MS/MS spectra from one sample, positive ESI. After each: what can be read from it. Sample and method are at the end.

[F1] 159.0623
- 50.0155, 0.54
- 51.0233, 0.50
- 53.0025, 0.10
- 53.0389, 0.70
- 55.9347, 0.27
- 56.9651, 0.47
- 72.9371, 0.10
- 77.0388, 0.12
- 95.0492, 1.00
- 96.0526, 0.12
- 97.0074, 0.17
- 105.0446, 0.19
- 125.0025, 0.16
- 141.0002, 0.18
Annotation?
Fragments with one fitting formula: 105.0446 C6H5N2+. No confident formula. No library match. Observed at 543 s.

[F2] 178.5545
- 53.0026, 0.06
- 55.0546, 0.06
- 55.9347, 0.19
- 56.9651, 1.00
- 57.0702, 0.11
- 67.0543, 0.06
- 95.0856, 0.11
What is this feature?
No confident formula. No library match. Observed at 543 s.

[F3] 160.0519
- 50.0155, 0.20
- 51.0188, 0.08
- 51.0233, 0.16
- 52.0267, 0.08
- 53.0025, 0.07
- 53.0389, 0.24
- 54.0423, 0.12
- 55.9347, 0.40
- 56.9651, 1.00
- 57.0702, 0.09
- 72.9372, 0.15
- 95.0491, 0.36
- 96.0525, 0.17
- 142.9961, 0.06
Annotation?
Best ion formula, uncertain: C8H11KN+. Another ion of the same compound would help confirm this. Much of the strong signal is not assigned to this ion. Observed at 543 s.

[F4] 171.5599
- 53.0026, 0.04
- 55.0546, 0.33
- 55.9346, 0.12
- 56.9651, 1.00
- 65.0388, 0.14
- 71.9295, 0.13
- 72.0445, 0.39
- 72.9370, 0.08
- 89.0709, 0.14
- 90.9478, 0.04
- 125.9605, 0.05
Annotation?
No confident formula. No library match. Observed at 543 s.

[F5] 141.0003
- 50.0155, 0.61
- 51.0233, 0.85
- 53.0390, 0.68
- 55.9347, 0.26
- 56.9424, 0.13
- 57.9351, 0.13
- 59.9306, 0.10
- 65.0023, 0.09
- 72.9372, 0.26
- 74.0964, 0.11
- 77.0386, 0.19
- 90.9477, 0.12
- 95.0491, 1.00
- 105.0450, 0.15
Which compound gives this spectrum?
Ion formula C6H5O2S+; adduct and structure open. Observed at 544 s.
Peak formulas, by exact mass: 77.0386 = C6H5+ (loss of O2S) | 65.0023 = C4HO+ (loss of C2H4OS) | 53.0390 = C4H5+ (loss of C2O2S) | 51.0233 = C4H3+ (loss of C2H2O2S) | 50.0155 = C4H2+•

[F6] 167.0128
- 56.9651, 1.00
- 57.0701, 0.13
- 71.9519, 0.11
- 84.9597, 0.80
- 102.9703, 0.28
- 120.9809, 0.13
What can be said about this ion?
Likely inorganic or metal-containing ion. Observed at 544 s.

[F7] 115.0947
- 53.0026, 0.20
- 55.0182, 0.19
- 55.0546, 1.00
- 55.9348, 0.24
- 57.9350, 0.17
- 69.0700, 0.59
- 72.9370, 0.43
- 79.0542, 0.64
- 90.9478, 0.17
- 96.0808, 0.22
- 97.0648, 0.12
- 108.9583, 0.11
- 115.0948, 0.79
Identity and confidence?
[M+H]+ of C6H11NO; best candidate, uncertain: Caprolactam, OC1=NCCCCC1. The selected precursor is its M+1 isotope peak. Observed at 545 s.

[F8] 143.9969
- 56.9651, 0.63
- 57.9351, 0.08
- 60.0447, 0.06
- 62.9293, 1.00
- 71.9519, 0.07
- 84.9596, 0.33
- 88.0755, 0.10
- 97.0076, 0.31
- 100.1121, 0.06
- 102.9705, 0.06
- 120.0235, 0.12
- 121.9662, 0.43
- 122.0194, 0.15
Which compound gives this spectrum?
Likely inorganic or metal-containing ion. Observed at 545 s.

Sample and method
Organism: Homo sapiens
Mass spectrometer: Q Exactive
Study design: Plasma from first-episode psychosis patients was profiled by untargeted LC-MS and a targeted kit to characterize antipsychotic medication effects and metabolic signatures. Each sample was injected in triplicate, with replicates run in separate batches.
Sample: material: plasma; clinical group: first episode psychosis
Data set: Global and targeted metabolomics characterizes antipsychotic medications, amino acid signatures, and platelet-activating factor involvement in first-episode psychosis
